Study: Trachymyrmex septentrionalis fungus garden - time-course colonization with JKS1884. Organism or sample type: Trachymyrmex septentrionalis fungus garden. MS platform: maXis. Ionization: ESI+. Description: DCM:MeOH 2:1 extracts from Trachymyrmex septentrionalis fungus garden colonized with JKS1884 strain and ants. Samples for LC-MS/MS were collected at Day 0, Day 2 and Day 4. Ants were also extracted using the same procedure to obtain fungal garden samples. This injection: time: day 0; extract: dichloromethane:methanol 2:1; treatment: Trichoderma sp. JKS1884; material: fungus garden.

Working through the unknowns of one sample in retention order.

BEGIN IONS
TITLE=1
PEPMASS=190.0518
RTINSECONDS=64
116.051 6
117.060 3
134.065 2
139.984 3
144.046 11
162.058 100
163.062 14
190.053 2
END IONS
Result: Ion formula C7H12NO3S+; adduct and structure open. A better scan would help confirm this.

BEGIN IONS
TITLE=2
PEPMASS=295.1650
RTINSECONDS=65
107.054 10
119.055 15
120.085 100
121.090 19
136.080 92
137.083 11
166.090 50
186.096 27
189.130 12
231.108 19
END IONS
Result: Ion formula probably C15H23N2O4+. Much of the strong signal is not assigned to this ion.

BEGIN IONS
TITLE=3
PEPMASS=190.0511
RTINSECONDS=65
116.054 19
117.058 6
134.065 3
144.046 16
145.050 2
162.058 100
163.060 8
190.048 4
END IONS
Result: Mass differences fit CO to 162.058, CH2O2 to 144.046.

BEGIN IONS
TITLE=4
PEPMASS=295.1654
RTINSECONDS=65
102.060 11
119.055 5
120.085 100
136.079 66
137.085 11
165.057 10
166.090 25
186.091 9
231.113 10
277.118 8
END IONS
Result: Ion C15H23N2O4+, likely [M+H]+ of C15H22N2O4; structure open. Much of the strong signal is not assigned to this ion.

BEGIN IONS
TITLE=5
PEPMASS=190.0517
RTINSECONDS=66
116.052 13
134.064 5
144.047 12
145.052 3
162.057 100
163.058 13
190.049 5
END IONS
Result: Ion formula C7H12NO3S+; adduct and structure open. A better scan would help confirm this.

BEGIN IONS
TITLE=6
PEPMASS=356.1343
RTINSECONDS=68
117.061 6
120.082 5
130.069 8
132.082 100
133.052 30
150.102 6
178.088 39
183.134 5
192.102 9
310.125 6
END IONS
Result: [M+H]+ of C17H17N5O4; best candidate, uncertain: O=[N+]([O-])c1ccc(NN=C2CCCCC2c2ccccn2)c([N+](=O)[O-])c1.
Assigned peaks: 120.082 C8H10N+; 132.082 C9H10N+; 133.052 C6H5N4+; 178.088 C10H12NO2+
Candidates for C17H17N5O4 [M+H]+, with the chance of each: O=[N+]([O-])c1ccc(NN=C2CCCCC2c2ccccn2)c([N+](=O)[O-])c1: 0.68; not listed: 0.32

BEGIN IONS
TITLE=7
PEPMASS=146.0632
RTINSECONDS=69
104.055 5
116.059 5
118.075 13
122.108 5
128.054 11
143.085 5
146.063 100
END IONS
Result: Ion C6H12NOS+, likely [M+H]+ of C6H11NOS; structure open.

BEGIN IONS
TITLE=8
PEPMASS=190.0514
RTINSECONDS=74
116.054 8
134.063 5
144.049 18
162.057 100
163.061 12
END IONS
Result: Ion formula probably C7H12NO3S+. This spectrum alone may not be enough to confirm it.

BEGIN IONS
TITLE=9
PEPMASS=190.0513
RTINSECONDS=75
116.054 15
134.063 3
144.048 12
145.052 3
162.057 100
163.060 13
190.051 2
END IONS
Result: Mass differences fit CO to 162.057, CH2O2 to 144.048.

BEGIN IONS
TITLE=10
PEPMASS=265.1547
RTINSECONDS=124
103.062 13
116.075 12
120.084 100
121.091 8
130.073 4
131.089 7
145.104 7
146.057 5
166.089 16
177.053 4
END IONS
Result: Ion formula probably C14H21N2O3+. A better scan would help confirm this. Much of the strong signal is not assigned to this ion.

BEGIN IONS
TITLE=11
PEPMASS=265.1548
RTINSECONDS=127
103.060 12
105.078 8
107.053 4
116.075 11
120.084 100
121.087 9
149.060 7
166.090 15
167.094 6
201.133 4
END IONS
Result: Ion C14H21N2O3+, likely [M+H]+ of C14H20N2O3; structure open. Much of the strong signal is not assigned to this ion.

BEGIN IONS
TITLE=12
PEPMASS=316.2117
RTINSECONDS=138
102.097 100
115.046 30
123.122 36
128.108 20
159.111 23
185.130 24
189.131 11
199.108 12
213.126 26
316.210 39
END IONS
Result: Ion formula C16H30NO5+; adduct and structure open. A better scan would help confirm this. Much of the strong signal is not assigned to this ion.

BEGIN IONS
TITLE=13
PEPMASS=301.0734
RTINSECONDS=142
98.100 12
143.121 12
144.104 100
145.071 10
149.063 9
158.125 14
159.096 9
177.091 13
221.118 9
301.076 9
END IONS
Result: By mass alone: 144.104 C7H14NO2+.

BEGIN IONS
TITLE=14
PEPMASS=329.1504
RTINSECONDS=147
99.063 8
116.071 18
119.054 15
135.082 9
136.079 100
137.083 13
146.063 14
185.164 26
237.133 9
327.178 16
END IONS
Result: Ion formula probably C18H21N2O4+. Much of the strong signal is not assigned to this ion.

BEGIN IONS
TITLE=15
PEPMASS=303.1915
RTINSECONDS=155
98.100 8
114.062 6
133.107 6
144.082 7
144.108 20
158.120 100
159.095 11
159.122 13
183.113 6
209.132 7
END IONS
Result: Ion formula probably C14H27N2O5+. A better scan would help confirm this. Much of the strong signal is not assigned to this ion.
